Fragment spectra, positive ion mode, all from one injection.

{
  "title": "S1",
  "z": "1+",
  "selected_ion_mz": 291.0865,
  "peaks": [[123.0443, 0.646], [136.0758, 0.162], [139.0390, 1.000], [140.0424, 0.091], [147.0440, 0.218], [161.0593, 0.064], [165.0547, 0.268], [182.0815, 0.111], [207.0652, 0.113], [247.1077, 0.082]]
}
Likely epicatechin, Oc1cc(O)c2c(c1)OC(c1ccc(O)c(O)c1)C(O)C2 (C15H14O6, [M+H]+). Likely class: Flavonoids. Estimated probability 0.81. RT = 1.5 min.
Annotated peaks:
  207.0652: C11H11O4+
  165.0547: C9H9O3+
  161.0593: C10H9O2+
  147.0440: C9H7O2+
  139.0390: C7H7O3+
  123.0443: C7H7O2+
Chance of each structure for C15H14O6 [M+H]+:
  epicatechin, Oc1cc(O)c2c(c1)OC(c1ccc(O)c(O)c1)C(O)C2, p=0.81
  not listed, p=0.19

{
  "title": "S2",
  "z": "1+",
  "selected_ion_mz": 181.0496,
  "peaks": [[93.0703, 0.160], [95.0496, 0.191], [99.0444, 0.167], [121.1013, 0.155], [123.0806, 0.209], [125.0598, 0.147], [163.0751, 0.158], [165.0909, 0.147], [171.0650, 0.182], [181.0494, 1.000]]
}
Ion formula C9H9O4+; adduct and structure open. RT = 2.1 min

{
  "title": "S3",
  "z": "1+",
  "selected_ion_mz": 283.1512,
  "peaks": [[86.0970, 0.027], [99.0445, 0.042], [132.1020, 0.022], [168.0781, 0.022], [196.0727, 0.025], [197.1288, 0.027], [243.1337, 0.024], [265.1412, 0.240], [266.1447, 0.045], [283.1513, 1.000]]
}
Losses from the precursor: H2O to 265.1412. By mass alone: 132.1020 C6H14NO2+, 99.0445 C5H7O2+, 86.0970 C5H12N+. RT = 2.0 min

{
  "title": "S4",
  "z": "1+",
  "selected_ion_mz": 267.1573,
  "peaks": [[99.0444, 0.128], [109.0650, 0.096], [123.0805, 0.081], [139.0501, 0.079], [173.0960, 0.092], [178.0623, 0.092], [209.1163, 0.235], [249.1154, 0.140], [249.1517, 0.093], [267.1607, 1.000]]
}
By mass alone: 109.0650 C7H9O+, 99.0444 C5H7O2+. RT = 2.1 min

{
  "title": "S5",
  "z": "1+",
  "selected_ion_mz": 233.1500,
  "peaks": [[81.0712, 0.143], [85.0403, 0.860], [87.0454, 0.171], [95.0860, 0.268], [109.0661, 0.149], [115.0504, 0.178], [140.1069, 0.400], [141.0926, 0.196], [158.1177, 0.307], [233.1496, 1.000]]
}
Ion formula C10H21N2O4+; adduct and structure open. This scan alone may not settle the call. RT = 1.5 min

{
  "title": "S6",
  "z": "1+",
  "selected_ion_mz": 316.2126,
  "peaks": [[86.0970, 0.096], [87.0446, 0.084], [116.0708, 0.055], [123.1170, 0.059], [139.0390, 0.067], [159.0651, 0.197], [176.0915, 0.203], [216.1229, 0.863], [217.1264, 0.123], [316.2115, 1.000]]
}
C16H30NO5+; most likely C16H29NO5 as [M+H]+. No structure assigned. Estimated probability 0.70. RT = 1.5 min.
Annotated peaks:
  316.2115: C16H30NO5+ precursor
  216.1229: C10H18NO4+
  176.0915: C7H14NO4+
  159.0651: C7H11O4+
  139.0390: C7H7O3+
  123.1170: C9H15+
  116.0708: C5H10NO2+
  87.0446: C4H7O2+
  86.0970: C5H12N+
Chance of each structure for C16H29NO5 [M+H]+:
  COC(=O)CCC(=O)OCCN1C(C)(C)CC(O)CC1(C)C, p=0.42
  not listed, p=0.58

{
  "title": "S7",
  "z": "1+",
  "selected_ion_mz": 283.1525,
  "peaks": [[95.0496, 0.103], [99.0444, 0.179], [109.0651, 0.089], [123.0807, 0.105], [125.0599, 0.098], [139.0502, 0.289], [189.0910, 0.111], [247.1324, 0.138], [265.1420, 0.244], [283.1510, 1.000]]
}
Losses from the precursor: H2O to 265.1420, 2 H2O to 247.1324. By mass alone: 125.0599 C7H9O2+, 109.0651 C7H9O+, 99.0444 C5H7O2+, 95.0496 C6H7O+. RT = 2.2 min

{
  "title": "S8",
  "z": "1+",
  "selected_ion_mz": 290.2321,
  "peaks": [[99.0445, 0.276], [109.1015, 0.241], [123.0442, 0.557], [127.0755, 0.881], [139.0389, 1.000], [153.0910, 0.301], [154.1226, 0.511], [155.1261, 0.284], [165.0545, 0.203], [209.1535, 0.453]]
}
C15H32NO4+; most likely C15H31NO4 as [M+H]+. No structure assigned. This scan alone may not settle the call. Estimated probability 0.72. RT = 2.2 min.
Annotated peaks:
  209.1535: C13H21O2+
  154.1226: C9H16NO+
  153.0910: C9H13O2+
  127.0755: C7H11O2+
  123.0442: C7H7O2+
  109.1015: C8H13+
  99.0445: C5H7O2+

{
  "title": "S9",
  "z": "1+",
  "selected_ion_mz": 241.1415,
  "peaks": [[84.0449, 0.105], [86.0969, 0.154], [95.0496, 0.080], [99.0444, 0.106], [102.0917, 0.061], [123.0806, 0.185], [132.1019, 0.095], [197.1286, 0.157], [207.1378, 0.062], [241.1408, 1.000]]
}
By mass alone: 132.1019 C6H14NO2+, 102.0917 C5H12NO+, 86.0969 C5H12N+. RT = 1.9 min

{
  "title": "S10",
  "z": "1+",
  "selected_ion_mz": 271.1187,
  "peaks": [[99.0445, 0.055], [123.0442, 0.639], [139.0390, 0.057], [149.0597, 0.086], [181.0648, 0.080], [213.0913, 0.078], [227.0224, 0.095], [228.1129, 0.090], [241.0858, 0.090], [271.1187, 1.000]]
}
Tentative formulas, best first: C14H15N4O2+, score 0.39. Losses from the precursor: HNCO to 228.1129. By mass alone: 139.0390 C7H7O3+, 123.0442 C7H7O2+, 99.0445 C5H7O2+. RT = 1.7 min

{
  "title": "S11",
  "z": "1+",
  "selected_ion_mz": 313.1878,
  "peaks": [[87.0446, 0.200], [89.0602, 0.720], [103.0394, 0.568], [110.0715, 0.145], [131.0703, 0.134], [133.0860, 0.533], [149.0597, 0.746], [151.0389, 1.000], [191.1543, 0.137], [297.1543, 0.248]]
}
By mass alone: 133.0860 C6H13O3+, 103.0394 C4H7O3+, 89.0602 C4H9O2+, 87.0446 C4H7O2+. RT = 1.6 min

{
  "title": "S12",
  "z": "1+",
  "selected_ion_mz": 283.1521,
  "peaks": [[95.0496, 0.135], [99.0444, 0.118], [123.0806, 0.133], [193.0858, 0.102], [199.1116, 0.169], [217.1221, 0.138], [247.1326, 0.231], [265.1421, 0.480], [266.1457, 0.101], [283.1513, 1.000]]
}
Tentative composition C13H24NaO5+. This scan alone may not settle the call. Estimated probability 0.76. RT = 2.1 min.
Annotated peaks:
  283.1513: C13H24NaO5+ precursor
  265.1421: C13H22NaO4+
  99.0444: C5H7O2+
  95.0496: C6H7O+

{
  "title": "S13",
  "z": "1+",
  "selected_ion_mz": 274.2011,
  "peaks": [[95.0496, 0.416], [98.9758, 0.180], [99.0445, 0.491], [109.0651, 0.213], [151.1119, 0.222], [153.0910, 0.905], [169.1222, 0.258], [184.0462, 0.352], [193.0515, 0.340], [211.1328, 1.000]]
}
C14H28NO4+; most likely C14H24O4 as [M+NH4]+. No structure assigned. RT = 2.0 min

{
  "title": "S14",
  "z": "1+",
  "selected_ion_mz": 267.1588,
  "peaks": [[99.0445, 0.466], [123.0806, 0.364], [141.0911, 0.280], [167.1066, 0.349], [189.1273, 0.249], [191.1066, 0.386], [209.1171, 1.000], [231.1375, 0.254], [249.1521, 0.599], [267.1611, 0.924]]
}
Losses from the precursor: 2 H2O to 231.1375. By mass alone: 141.0911 C8H13O2+, 99.0445 C5H7O2+. RT = 2.0 min

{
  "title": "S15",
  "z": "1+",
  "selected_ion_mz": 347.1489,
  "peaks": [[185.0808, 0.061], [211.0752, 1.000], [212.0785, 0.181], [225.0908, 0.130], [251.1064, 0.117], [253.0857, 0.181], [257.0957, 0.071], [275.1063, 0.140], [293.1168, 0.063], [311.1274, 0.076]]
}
Tentatively Oc1ccc2cc1-c1cc(ccc1O)CC(O)C(O)CC(O)C(O)C2 or a related isomer (C19H22O6, [M+H]+). Estimated probability 0.51. RT = 2.0 min.
Annotated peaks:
  311.1274: C19H19O4+
  293.1168: C19H17O3+
  275.1063: C19H15O2+
  257.0957: C19H13O+
  253.0857: C16H13O3+
  251.1064: C17H15O2+
  225.0908: C15H13O2+
  211.0752: C14H11O2+
  185.0808: C9H13O4+
Chance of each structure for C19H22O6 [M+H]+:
  Oc1ccc2cc1-c1cc(ccc1O)CC(O)C(O)CC(O)C(O)C2, p=0.35
  Oc1ccc2cc1-c1cc(ccc1O)CC(O)C(O)C(O)CC(O)C2, p=0.11
  not listed, p=0.54

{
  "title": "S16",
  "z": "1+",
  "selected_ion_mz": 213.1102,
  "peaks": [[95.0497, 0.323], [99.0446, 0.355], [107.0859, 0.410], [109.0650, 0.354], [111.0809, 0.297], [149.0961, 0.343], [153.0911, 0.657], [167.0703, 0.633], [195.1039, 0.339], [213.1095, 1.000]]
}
By mass alone: 149.0961 C10H13O+. RT = 1.5 min

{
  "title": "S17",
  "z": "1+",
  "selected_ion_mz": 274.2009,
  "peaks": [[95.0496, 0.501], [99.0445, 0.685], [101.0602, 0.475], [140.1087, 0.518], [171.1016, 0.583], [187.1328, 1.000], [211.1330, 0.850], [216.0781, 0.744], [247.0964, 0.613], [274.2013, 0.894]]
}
Tentative composition C14H28NO4+. This scan alone may not settle the call. RT = 1.9 min

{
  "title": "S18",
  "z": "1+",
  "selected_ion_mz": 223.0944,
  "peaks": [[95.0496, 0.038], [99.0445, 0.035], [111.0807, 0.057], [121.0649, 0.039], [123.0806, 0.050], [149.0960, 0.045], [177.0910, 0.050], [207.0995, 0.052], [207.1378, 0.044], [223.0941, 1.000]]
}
Tentative composition C10H16NaO4+. Estimated probability 0.69. RT = 1.5 min.
Annotated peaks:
  223.0941: C10H16NaO4+ precursor
  149.0960: C10H13O+
  121.0649: C8H9O+
  111.0807: C7H11O+
  99.0445: C5H7O2+
  95.0496: C6H7O+

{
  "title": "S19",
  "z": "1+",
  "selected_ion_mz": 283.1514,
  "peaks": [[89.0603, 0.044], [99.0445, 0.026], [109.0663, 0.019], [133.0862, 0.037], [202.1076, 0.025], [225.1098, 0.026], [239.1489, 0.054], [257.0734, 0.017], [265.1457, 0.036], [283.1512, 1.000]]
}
Tentative composition C13H24NaO5+. RT = 1.4 min

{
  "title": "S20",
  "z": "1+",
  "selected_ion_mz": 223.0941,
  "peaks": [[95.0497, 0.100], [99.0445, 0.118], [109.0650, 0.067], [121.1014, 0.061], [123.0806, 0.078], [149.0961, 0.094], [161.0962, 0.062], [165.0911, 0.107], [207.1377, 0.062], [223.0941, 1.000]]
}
C10H16NaO4+; most likely C10H16O4 as [M+Na]+. No structure assigned. Estimated probability 0.88. RT = 1.7 min.
Annotated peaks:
  223.0941: C10H16NaO4+ precursor
  165.0911: C10H13O2+
  149.0961: C10H13O+
  121.1014: C9H13+
  109.0650: C7H9O+
  99.0445: C5H7O2+
  95.0497: C6H7O+

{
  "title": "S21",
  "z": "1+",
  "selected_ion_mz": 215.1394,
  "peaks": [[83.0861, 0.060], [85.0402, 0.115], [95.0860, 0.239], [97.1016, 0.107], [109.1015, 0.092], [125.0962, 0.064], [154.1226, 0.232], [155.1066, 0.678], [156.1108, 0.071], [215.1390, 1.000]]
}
Tentative composition C10H19N2O3+. Estimated probability 0.83. RT = 2.2 min.
Annotated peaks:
  215.1390: C10H19N2O3+ precursor
  155.1066: C9H15O2+
  154.1226: C9H16NO+
  125.0962: C8H13O+
  109.1015: C8H13+
  97.1016: C7H13+
  95.0860: C7H11+
  85.0402: C3H5N2O+
  83.0861: C6H11+

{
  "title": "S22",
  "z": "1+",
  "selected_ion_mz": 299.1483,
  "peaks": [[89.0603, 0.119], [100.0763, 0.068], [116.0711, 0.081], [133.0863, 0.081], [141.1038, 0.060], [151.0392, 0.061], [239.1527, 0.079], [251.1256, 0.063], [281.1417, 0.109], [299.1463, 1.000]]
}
Tentative composition C14H20N4NaO2+. This ion alone may not settle the call. RT = 1.5 min

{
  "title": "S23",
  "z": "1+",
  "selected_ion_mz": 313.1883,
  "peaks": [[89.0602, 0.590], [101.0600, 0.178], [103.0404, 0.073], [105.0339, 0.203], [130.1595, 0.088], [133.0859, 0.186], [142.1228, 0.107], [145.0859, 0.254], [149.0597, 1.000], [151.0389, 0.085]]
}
By mass alone: 142.1228 C8H16NO+, 133.0859 C6H13O3+, 130.1595 C8H20N+, 101.0600 C5H9O2+, 89.0602 C4H9O2+. RT = 1.5 min

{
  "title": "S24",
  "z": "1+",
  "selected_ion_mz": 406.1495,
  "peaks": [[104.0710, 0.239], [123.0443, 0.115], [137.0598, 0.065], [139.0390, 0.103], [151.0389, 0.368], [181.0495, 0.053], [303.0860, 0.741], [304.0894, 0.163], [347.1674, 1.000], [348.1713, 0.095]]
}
C20H24NO8+; most likely C20H23NO8 as [M+H]+. No structure assigned. Estimated probability 0.75. RT = 1.7 min.
Annotated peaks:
  303.0860: C16H15O6+
  181.0495: C9H9O4+
  151.0389: C8H7O3+
  139.0390: C7H7O3+
  137.0598: C8H9O2+
  123.0443: C7H7O2+
  104.0710: C4H10NO2+
Chance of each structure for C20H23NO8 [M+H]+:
  O=C(O)CCCNCc1c(O)cc(O)c2c1OC(c1ccc(O)c(O)c1)C(O)C2 (in silico), p=0.14
  not listed, p=0.86

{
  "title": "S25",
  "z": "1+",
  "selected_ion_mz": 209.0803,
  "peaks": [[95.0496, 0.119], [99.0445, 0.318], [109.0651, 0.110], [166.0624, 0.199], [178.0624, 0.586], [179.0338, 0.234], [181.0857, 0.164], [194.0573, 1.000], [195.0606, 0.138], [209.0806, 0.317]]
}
C11H13O4+; most likely C11H12O4 as [M+H]+. No structure assigned. Estimated probability 0.82. RT = 1.8 min.
Annotated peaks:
  209.0806: C11H13O4+ precursor
  194.0573: C10H10O4+•
  181.0857: C10H13O3+
  179.0338: C9H7O4+
  178.0624: C10H10O3+•
  166.0624: C9H10O3+•
  109.0651: C7H9O+
  99.0445: C5H7O2+
  95.0496: C6H7O+
Chance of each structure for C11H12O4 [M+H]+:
  4,6,7-trimethoxy-1-benzofuran, COc1cc(OC)c2ccoc2c1OC, p=0.21
  4,5,7-trimethoxy-2-benzofuran, COc1cc(OC)c2cocc2c1OC, p=0.04
  4,5,6-trimethoxy-1-benzofuran, COc1cc2occc2c(OC)c1OC, p=0.04
  not listed, p=0.71

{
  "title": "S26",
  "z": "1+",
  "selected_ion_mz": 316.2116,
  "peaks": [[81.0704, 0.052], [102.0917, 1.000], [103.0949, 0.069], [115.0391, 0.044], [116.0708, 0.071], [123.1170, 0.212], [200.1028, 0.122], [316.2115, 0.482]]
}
C16H30NO5+; most likely C16H29NO5 as [M+H]+. No structure assigned. Estimated probability 0.85. RT = 1.7 min.
Annotated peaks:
  316.2115: C16H30NO5+ precursor
  123.1170: C9H15+
  116.0708: C5H10NO2+
  115.0391: C5H7O3+
  102.0917: C5H12NO+
  81.0704: C6H9+
Chance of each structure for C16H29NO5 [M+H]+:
  COC(=O)CCC(=O)OCCN1C(C)(C)CC(O)CC1(C)C, p=0.13
  not listed, p=0.87

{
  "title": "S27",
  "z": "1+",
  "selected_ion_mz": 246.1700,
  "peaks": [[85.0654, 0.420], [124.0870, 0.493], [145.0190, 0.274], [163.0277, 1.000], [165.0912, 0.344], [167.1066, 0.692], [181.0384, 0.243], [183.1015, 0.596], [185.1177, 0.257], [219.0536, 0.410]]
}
Tentative composition C12H24NO4+. Some main peaks are unassigned, so the spectrum may be mixed. RT = 1.5 min

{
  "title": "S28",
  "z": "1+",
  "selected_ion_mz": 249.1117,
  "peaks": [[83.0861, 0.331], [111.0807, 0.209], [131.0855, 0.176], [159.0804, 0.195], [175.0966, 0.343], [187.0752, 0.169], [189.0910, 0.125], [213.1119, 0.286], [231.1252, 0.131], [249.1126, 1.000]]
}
Ion formula C14H17O4+; adduct and structure open. Estimated probability 1.00. RT = 2.3 min.
Annotated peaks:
  249.1126: C14H17O4+ precursor
  189.0910: C12H13O2+
  187.0752: C12H11O2+
  159.0804: C11H11O+
  131.0855: C10H11+
  111.0807: C7H11O+
  83.0861: C6H11+

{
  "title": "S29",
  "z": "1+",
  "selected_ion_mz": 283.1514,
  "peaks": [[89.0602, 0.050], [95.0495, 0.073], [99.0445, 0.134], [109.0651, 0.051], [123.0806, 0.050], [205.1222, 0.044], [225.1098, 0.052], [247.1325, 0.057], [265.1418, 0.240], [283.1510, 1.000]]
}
C13H24NaO5+; most likely C13H24O5 as [M+Na]+. No structure assigned. This scan alone may not settle the call. Estimated probability 0.78. RT = 2.0 min.
Annotated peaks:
  283.1510: C13H24NaO5+ precursor
  265.1418: C13H22NaO4+
  225.1098: C10H18NaO4+
  205.1222: C13H17O2+
  109.0651: C7H9O+
  99.0445: C5H7O2+
  95.0495: C6H7O+
  89.0602: C4H9O2+

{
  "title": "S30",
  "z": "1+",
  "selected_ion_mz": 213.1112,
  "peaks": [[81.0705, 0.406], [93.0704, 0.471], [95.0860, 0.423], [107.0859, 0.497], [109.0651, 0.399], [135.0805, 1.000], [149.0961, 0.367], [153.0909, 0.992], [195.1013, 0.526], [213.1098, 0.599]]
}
Tentative formulas, best first: C11H17O4+, score 0.88. Assuming C11H17O4+: fragment formulas: 195.1013 C11H15O3+, 153.0909 C9H13O2+, 149.0961 C10H13O+, 109.0651 C7H9O+, 107.0859 C8H11+, 95.0860 C7H11+, 93.0704 C7H9+, 81.0705 C6H9+. Losses from the precursor: H2O to 195.1013, C2H4O2 to 153.0909, CH2O2 + H2O to 149.0961. RT = 1.7 min

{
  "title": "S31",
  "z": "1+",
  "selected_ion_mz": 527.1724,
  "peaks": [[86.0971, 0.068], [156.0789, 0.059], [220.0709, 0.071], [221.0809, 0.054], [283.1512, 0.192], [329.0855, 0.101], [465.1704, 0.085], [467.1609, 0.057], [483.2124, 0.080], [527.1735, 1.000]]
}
By mass alone: 86.0971 C5H12N+. RT = 2.1 min

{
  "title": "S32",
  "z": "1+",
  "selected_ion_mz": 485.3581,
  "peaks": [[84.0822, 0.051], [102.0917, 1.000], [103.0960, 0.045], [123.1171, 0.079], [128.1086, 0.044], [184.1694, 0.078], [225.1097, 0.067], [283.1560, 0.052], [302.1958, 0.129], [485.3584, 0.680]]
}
Likely CC1(C)CC(OC(=O)CCC(=O)OC2CC(C)(C)N(CCO)C(C)(C)C2)CC(C)(C)N1CCO (C26H48N2O6, [M+H]+). Likely class: Piperidines. Estimated probability 0.72. RT = 1.4 min.
Annotated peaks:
  485.3584: C26H49N2O6+ precursor
  302.1958: C15H28NO5+
  184.1694: C11H22NO+
  123.1171: C9H15+
  102.0917: C5H12NO+
Chance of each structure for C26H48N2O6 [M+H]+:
  CC1(C)CC(OC(=O)CCC(=O)OC2CC(C)(C)N(CCO)C(C)(C)C2)CC(C)(C)N1CCO, p=0.72
  CCON1C(C)(C)CC(OC(=O)CCC(=O)OC2CC(C)(C)N(OCC)C(C)(C)C2)CC1(C)C, p=0.04
  not listed, p=0.24

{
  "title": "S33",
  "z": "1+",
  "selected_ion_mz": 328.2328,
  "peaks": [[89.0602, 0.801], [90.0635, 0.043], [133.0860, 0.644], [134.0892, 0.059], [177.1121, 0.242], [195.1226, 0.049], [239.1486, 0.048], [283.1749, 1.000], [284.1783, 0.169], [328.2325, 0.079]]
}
Tentatively CCOCCOCCOCCOCCOCCOCCO (C14H30O7, [M+NH4]+). Likely class: Organooxygen compounds. Estimated probability 0.62. RT = 1.6 min.
Annotated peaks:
  328.2325: C14H34NO7+ precursor
  283.1749: C12H27O7+
  239.1486: C10H23O6+
  195.1226: C8H19O5+
  177.1121: C8H17O4+
  133.0860: C6H13O3+
  89.0602: C4H9O2+
Chance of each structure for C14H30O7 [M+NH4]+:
  CCOCCOCCOCCOCCOCCOCCO, p=0.62
  not listed, p=0.38

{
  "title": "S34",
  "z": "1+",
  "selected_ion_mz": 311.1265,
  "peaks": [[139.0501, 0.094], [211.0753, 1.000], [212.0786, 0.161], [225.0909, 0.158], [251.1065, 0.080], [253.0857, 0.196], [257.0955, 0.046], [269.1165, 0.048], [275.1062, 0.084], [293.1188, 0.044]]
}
Tentative formulas, best first: C11H23N2O6S+, score 0.25; C14H20ClN4O2+, score 0.09. By mass alone: 139.0501 C6H7N2O2+. RT = 2.0 min

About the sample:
Listed for the study as a whole: Homo sapiens, environmental samples
MS platform: Orbitrap (Q-Exactive)
Study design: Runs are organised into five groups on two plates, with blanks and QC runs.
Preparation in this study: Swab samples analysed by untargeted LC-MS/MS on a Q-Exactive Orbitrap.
Sample metadata: material: swab
Accession: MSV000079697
